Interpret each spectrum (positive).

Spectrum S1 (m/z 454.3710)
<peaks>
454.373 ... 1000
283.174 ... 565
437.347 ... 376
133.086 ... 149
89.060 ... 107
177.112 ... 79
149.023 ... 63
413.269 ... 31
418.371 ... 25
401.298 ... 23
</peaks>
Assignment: Tentatively CCCCCCCCCCCOCCOCCOCCOCCOCCOCCO or a related isomer (C23H48O7, [M+NH4]+). Retention time: 1.4 min.
Annotated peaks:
m/z 454.373 C23H52NO7+ (precursor)
m/z 437.347 C23H49O7+
m/z 283.174 C12H27O7+
m/z 177.112 C8H17O4+
m/z 133.086 C6H13O3+
m/z 89.060 C4H9O2+
Chance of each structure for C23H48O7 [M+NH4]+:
CCCCCCCCCCCOCCOCCOCCOCCOCCOCCO: 39%
CCCCCCCCCC(C)OCCOCCOCCOCCOCCOCCO (in silico): 3%
something else: 58%

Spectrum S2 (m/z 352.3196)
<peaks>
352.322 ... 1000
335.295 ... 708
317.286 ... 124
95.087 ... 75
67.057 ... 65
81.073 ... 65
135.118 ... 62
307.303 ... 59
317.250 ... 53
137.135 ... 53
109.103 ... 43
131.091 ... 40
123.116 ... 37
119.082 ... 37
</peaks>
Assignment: Composition C22H42NO2+; not identified further. This scan alone may not settle the call. Retention time: 2.1 min.
Annotated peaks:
m/z 352.322 C22H42NO2+ (precursor)
m/z 335.295 C22H39O2+
m/z 317.286 C22H37O+

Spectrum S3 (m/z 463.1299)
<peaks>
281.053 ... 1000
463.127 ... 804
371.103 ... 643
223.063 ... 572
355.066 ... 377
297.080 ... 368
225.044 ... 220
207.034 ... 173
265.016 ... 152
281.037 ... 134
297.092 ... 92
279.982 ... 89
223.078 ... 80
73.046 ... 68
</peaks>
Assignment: Likely siloxane background ion. Retention time: 2.1 min.

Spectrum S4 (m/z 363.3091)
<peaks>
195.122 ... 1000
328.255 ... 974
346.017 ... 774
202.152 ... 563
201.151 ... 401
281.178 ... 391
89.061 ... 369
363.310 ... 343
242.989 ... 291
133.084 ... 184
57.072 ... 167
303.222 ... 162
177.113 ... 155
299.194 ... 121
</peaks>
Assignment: Ion C20H43O5+, likely [M+H]+ of C20H42O5; structure open. Much of the strong signal is not assigned to this ion. Retention time: 1.8 min.

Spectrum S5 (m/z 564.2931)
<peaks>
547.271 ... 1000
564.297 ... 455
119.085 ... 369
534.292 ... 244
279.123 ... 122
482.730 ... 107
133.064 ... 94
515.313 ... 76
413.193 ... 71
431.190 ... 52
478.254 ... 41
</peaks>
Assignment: Best ion formula, uncertain: C33H42NO7+. Retention time: 1.5 min.
Annotated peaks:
m/z 564.297 C33H42NO7+ (precursor)
m/z 547.271 C33H39O7+
m/z 279.123 C15H19O5+
m/z 133.064 C9H9O+
m/z 119.085 C9H11+

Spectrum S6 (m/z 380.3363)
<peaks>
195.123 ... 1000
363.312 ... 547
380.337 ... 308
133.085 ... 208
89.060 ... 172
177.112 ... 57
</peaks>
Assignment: [M+NH4]+ of C20H42O5; probably 3,6,9,12-Tetraoxatetracosan-1-ol, CCCCCCCCCCCCOCCOCCOCCOCCO or a near isomer. Retention time: 1.8 min.
Annotated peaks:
m/z 380.337 C20H46NO5+ (precursor)
m/z 363.312 C20H43O5+
m/z 195.123 C8H19O5+
Chance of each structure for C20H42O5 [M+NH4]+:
3,6,9,12-Tetraoxatetracosan-1-ol, CCCCCCCCCCCCOCCOCCOCCOCCO: 79%
2-[2-[2-[2-(3-methylundecoxy)ethoxy]ethoxy]ethoxy]ethanol, CCCCCCCCC(C)CCOCCOCCOCCOCCO: 4%
something else: 17%

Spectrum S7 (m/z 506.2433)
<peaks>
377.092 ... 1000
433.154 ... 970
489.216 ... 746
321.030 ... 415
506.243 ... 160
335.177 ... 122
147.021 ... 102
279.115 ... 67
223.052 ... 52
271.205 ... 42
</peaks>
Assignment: Ion C23H42NO7P2+, likely [M+NH4]+ of C23H38O7P2; structure open. Retention time: 2.1 min.
Annotated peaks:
m/z 506.243 C23H42NO7P2+ (precursor)
m/z 489.216 C23H39O7P2+
m/z 433.154 C19H31O7P2+
m/z 377.092 C15H23O7P2+
m/z 321.030 C11H15O7P2+
m/z 279.115 C15H20O3P+
m/z 271.205 C19H27O+
m/z 223.052 C11H12O3P+
m/z 147.021 C5H8O3P+
Chance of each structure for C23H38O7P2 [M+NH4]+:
CC(C)(C)c1cc(C(C)(C)C)c(OP2OCC3(CO2)COP(=O)(O)OC3)c(C(C)(C)C)c1 (in silico): 18%
something else: 82%

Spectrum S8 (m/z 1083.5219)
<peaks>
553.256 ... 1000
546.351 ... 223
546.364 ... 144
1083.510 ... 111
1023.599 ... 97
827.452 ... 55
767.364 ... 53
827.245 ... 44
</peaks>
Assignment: Best ion formula, uncertain: C66H76NaO12+. Another ion of the same compound would help confirm this. Much of the strong signal is not assigned to this ion. Retention time: 2.3 min.

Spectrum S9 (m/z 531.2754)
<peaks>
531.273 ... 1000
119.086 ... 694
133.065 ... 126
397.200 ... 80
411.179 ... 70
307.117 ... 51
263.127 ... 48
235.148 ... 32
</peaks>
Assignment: Best ion formula, uncertain: C33H39O6+. Another ion of the same compound would help confirm this. Retention time: 2.2 min.
Annotated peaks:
m/z 531.273 C33H39O6+ (precursor)
m/z 411.179 C24H27O6+
m/z 397.200 C24H29O5+
m/z 307.117 C16H19O6+
m/z 263.127 C15H19O4+
m/z 235.148 C18H19+
m/z 133.065 C9H9O+
m/z 119.086 C9H11+

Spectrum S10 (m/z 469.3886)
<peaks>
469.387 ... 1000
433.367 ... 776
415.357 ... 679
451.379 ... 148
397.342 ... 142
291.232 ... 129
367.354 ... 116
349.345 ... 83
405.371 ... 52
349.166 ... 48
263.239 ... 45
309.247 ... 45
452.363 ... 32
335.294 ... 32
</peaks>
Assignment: Ion C28H53O5+, likely [M+H]+ of C28H52O5; structure open. Retention time: 1.5 min.
Annotated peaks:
m/z 469.387 C28H53O5+ (precursor)
m/z 451.379 C28H51O4+
m/z 433.367 C28H49O3+
m/z 415.357 C28H47O2+
m/z 405.371 C27H49O2+
m/z 349.345 C24H45O+
m/z 335.294 C22H39O2+

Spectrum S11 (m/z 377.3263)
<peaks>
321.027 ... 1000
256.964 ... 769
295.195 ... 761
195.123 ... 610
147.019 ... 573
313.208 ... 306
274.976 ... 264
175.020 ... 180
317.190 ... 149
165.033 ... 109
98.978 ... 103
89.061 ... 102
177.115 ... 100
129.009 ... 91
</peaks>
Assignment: Best ion formula, uncertain: C21H45O5+. Retention time: 2.2 min.

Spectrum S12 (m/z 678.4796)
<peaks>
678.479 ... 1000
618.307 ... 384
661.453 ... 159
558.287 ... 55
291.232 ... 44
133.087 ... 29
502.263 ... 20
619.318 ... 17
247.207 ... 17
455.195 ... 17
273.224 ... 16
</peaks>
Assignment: Composition C35H68NO11+; not identified further. Retention time: 1.3 min.

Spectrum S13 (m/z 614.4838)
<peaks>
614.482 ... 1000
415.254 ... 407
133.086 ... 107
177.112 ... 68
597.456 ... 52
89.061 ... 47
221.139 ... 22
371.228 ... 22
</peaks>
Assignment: Ion C31H68NO10+, likely [M+NH4]+ of C31H64O10; structure open. Retention time: 1.9 min.
Annotated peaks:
m/z 614.482 C31H68NO10+ (precursor)
m/z 597.456 C31H65O10+
m/z 415.254 C18H39O10+
m/z 371.228 C16H35O9+
m/z 221.139 C10H21O5+
m/z 177.112 C8H17O4+
m/z 133.086 C6H13O3+
Chance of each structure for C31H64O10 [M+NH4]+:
CCCCCCCCCCCCCOCCOCCOCCOCCOCCOCCOCCOCCOCCO: 5%
CCCCCCCC(CCCCC)OCCOCCOCCOCCOCCOCCOCCOCCOCCO: 5%
CCCCCCCCCCCC(C)OCCOCCOCCOCCOCCOCCOCCOCCOCCO (in silico): 3%
something else: 87%

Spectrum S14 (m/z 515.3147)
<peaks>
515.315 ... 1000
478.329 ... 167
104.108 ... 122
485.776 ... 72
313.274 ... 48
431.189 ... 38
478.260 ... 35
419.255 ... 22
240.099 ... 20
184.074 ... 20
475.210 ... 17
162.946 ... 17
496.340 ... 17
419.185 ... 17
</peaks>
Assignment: Fragments with one fitting formula: 104.108 C5H14NO+. No formula scored well. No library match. Retention time: 1.6 min.

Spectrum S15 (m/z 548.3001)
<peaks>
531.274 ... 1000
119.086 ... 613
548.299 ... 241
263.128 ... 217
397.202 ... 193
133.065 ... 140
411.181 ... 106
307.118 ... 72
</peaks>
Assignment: Ion C33H42NO6+, likely [M+NH4]+ of C33H38O6; structure open. Retention time: 2.1 min.
Annotated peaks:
m/z 548.299 C33H42NO6+ (precursor)
m/z 531.274 C33H39O6+
m/z 411.181 C24H27O6+
m/z 397.202 C24H29O5+
m/z 307.118 C16H19O6+
m/z 263.128 C15H19O4+
m/z 133.065 C9H9O+
m/z 119.086 C9H11+

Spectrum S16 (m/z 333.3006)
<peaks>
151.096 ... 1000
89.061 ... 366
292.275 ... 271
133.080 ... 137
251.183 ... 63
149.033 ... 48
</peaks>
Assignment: Ion C19H41O4+, likely [M+H]+ of C19H40O4; structure open. This scan alone may not settle the call. Retention time: 2.3 min.
Annotated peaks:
m/z 151.096 C6H15O4+
Chance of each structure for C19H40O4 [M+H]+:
2-[2-(2-tridecoxyethoxy)ethoxy]ethanol, CCCCCCCCCCCCCOCCOCCOCCO: 43%
2-[2-[2-(11-methyldodecoxy)ethoxy]ethoxy]ethanol, CC(C)CCCCCCCCCCOCCOCCOCCO: 3%
2-[2-(2-tridecan-2-yloxyethoxy)ethoxy]ethanol, CCCCCCCCCCCC(C)OCCOCCOCCO: 3%
something else: 51%

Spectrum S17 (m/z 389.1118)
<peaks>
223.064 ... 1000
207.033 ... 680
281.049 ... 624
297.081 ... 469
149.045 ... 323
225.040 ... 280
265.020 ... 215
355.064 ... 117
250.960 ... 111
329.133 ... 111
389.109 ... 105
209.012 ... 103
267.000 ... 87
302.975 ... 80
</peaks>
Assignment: Likely siloxane background ion. Retention time: 1.4 min.

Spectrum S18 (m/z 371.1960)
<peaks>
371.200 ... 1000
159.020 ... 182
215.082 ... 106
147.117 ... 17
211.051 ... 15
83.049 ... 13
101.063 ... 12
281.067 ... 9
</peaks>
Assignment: Likely metal adduct ion. Retention time: 1.3 min.

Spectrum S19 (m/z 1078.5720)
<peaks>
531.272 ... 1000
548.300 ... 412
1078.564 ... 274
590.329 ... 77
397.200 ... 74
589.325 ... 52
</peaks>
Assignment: Best ion formula, uncertain: C66H80NO12+. Another ion of the same compound would help confirm this. Much of the strong signal is not assigned to this ion. Retention time: 2.2 min.

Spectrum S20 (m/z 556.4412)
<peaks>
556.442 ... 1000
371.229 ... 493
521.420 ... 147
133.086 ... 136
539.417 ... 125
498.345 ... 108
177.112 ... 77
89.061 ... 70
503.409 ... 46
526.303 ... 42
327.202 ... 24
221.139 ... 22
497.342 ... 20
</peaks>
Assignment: Tentatively Octaethylene glycol monododecyl ether, CCCCCCCCCCCCOCCOCCOCCOCCOCCOCCOCCOCCO or a related isomer (C28H58O9, [M+NH4]+). Retention time: 1.7 min.
Annotated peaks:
m/z 556.442 C28H62NO9+ (precursor)
m/z 539.417 C28H59O9+
m/z 371.229 C16H35O9+
m/z 327.202 C14H31O8+
m/z 221.139 C10H21O5+
m/z 177.112 C8H17O4+
m/z 133.086 C6H13O3+
m/z 89.061 C4H9O2+
Chance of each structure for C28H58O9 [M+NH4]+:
Octaethylene glycol monododecyl ether, CCCCCCCCCCCCOCCOCCOCCOCCOCCOCCOCCOCCO: 60%
CCCCCCCCCCC(C)OCCOCCOCCOCCOCCOCCOCCOCCO (in silico): 3%
something else: 37%

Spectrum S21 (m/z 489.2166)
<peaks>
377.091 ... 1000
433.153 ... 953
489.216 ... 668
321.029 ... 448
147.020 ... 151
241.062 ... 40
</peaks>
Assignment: Best ion formula, uncertain: C23H39O7P2+. Another ion of the same compound would help confirm this. Retention time: 2.1 min.
Annotated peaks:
m/z 489.216 C23H39O7P2+ (precursor)
m/z 433.153 C19H31O7P2+
m/z 377.091 C15H23O7P2+
m/z 321.029 C11H15O7P2+
m/z 241.062 C11H14O4P+
m/z 147.020 C5H8O3P+

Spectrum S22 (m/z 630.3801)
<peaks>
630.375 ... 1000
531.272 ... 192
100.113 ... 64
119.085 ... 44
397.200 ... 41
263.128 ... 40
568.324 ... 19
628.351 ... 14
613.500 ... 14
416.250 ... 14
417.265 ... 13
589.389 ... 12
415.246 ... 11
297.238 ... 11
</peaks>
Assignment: Fragments with one fitting formula: 119.085 C9H11+, 100.113 C6H14N+. No formula scored well. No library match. Retention time: 2.2 min.

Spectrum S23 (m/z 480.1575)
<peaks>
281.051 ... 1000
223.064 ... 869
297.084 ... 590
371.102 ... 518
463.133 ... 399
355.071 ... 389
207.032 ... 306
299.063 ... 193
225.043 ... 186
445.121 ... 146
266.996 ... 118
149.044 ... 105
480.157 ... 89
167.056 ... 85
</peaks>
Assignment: Neutral losses: NH3 to 463.133, H2O + NH3 to 445.121. No formula scored well. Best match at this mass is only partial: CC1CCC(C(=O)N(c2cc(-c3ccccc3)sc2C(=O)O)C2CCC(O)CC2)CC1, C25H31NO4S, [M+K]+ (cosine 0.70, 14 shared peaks). Retention time: 2.1 min.

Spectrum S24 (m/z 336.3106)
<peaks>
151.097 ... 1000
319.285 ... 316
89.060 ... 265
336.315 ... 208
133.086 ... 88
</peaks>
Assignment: [M+NH4]+ of C18H38O4; probably Triethylene Glycol Monododecyl Ether, CCCCCCCCCCCCOCCOCCOCCO or a near isomer. Retention time: 1.9 min.
Annotated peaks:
m/z 336.315 C18H42NO4+ (precursor)
m/z 319.285 C18H39O4+
m/z 151.097 C6H15O4+
Chance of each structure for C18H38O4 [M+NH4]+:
Triethylene Glycol Monododecyl Ether, CCCCCCCCCCCCOCCOCCOCCO: 80%
2-[2-[2-(10-methylundecoxy)ethoxy]ethoxy]ethanol, CC(C)CCCCCCCCCOCCOCCOCCO: 3%
something else: 17%

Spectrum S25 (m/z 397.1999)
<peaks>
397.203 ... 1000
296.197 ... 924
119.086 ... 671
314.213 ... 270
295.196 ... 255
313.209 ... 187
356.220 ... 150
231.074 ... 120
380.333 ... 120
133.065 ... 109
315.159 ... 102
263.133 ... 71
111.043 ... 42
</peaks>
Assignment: Best ion formula, uncertain: C24H29O5+. This scan alone may not settle the call. Retention time: 2.2 min.

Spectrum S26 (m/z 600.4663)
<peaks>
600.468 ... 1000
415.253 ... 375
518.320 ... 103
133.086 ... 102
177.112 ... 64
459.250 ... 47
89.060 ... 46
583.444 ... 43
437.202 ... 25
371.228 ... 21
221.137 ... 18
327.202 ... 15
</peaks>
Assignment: Tentatively Polidocanol, CCCCCCCCCCCCOCCOCCOCCOCCOCCOCCOCCOCCOCCO or a related isomer (C30H62O10, [M+NH4]+). Retention time: 1.6 min.
Annotated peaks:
m/z 600.468 C30H66NO10+ (precursor)
m/z 583.444 C30H63O10+
m/z 415.253 C18H39O10+
m/z 371.228 C16H35O9+
m/z 327.202 C14H31O8+
m/z 221.137 C10H21O5+
m/z 177.112 C8H17O4+
m/z 133.086 C6H13O3+
m/z 89.060 C4H9O2+
Chance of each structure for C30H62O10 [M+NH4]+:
Polidocanol, CCCCCCCCCCCCOCCOCCOCCOCCOCCOCCOCCOCCOCCO: 66%
CCCCCCCCCCC(C)OCCOCCOCCOCCOCCOCCOCCOCCOCCO (in silico): 3%
something else: 31%

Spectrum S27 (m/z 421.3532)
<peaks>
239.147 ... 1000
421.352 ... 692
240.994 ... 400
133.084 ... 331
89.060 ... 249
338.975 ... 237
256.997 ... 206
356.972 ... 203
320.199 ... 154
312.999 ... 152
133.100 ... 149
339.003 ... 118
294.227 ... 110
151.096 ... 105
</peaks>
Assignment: Best ion formula, uncertain: C23H49O6+. This scan alone may not settle the call. Retention time: 2.2 min.

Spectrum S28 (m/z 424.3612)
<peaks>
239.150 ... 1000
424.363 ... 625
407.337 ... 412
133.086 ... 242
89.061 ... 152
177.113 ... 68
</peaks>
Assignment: [M+NH4]+ of C22H46O6; probably Laureth-5, CCCCCCCCCCCCOCCOCCOCCOCCOCCO or a near isomer. Retention time: 1.7 min.
Annotated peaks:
m/z 424.363 C22H50NO6+ (precursor)
m/z 407.337 C22H47O6+
m/z 239.150 C10H23O6+
Chance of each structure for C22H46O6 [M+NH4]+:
Laureth-5, CCCCCCCCCCCCOCCOCCOCCOCCOCCO: 78%
CCCCCCCCCCC(C)OCCOCCOCCOCCOCCO: 4%
something else: 18%

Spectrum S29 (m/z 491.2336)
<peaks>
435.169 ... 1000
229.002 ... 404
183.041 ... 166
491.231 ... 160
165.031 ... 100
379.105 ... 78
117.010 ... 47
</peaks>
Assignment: Best ion formula, uncertain: C23H41O7P2+. Class: Benzene and substituted derivatives. Retention time: 1.9 min.
Annotated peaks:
m/z 491.231 C23H41O7P2+ (precursor)
m/z 435.169 C19H33O7P2+
m/z 379.105 C15H25O7P2+
m/z 229.002 C5H11O6P2+
m/z 165.031 C5H10O4P+

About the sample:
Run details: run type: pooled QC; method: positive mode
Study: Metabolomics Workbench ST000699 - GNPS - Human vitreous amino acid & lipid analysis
